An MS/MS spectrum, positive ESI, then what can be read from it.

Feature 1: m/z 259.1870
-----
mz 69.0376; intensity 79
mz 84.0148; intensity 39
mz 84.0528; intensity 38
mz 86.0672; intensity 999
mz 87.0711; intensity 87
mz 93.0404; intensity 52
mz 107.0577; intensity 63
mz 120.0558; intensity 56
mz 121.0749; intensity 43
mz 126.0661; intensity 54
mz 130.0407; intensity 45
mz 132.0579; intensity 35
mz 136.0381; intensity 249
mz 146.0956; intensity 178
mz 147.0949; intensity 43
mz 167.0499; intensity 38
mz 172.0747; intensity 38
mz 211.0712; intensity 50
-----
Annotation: Low-mass fragments fit 126.0661 C5H8N3O+. Retention time: 3.0 min.

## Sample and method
Sample origin: Cortinarius bolderensis
Instrument: impact HD
Study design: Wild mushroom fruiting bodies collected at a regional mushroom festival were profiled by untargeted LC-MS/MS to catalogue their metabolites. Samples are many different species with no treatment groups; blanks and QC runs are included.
Material: mushroom fruiting body tissue
Extract: methanol
Setting: wild collected, mushroom festival, rural
Dataset: Mount Pisgah Mushrooms 2019 Samples
Tags: Mushrooms, Mount Pisgah
